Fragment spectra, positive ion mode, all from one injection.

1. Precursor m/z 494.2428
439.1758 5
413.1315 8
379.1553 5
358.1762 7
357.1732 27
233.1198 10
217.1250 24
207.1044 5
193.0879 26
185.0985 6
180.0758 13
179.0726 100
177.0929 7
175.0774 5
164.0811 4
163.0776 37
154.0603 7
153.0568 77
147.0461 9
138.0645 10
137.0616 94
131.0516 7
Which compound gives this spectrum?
[M+NH4]+ of C25H32O9; a weak lead is COc1cc(CCC(CC(CCc2cc(O)c(O)c(OC)c2)OC(C)=O)OC(C)=O)ccc1O or something close to it. It comes off at 333 s.
Structure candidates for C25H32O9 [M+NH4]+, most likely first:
- COc1cc(CCC(CC(CCc2cc(O)c(O)c(OC)c2)OC(C)=O)OC(C)=O)ccc1O (39%)
- none of these (61%)

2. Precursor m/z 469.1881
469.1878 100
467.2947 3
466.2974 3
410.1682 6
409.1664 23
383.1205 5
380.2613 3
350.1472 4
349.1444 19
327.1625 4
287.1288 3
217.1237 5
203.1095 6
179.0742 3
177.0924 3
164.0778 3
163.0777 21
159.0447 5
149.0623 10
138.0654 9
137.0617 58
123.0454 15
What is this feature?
Best ion formula, uncertain: C26H29O8+. This scan alone may not settle the call. It comes off at 335 s.

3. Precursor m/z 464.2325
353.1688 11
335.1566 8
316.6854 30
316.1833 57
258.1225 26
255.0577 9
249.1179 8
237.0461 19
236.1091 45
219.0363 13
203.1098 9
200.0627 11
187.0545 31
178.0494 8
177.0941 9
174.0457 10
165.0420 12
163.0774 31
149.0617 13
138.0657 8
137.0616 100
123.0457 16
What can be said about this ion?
Fragments with one fitting formula: 123.0457 C7H7O2+. It comes off at 336 s.

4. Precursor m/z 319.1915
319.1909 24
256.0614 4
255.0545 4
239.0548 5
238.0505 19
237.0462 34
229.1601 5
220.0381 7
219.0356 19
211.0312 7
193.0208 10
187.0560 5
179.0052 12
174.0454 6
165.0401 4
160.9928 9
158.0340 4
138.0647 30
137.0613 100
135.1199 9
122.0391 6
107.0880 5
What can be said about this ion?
Best ion formula, uncertain: C19H27O4+. Some main peaks are unassigned, so the spectrum may be mixed. It comes off at 337 s.

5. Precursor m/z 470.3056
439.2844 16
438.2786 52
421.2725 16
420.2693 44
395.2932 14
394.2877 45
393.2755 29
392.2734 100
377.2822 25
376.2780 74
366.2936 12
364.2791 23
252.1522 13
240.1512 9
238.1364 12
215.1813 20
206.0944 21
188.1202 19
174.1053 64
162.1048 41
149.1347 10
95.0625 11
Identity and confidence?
Not annotated. It comes off at 340 s.

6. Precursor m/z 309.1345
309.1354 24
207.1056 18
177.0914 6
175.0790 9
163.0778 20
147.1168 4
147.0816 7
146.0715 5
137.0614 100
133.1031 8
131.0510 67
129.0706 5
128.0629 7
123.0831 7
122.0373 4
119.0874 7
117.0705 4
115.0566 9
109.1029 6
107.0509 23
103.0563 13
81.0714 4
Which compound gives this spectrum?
Precursor loses C6H10O4 to 163.0778. Fragments with one fitting formula: 133.1031 C10H13+, 129.0706 C10H9+, 119.0874 C9H11+, 109.1029 C8H13+, 107.0509 C7H7O+. It comes off at 340 s.

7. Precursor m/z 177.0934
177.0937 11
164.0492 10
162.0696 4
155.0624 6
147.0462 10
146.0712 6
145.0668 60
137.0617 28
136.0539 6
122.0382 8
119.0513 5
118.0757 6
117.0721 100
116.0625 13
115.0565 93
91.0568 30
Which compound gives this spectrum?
Precursor loses C2H4O2 to 117.0721. The ion is C11H13O2+. Some main peaks are unassigned, so the spectrum may be mixed. It comes off at 344 s.

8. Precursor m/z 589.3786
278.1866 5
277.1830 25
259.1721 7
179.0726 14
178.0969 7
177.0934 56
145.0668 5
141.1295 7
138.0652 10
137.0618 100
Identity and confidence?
Fragments with one fitting formula: 141.1295 C9H17O+. It comes off at 346 s.

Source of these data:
Source given for the study: food metagenome
Instrument: maXis
Material: food and beverage
Extract: ethanol
Method: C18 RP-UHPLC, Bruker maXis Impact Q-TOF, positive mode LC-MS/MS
Data set: Global Foodomics dataset 3500
Tags: food
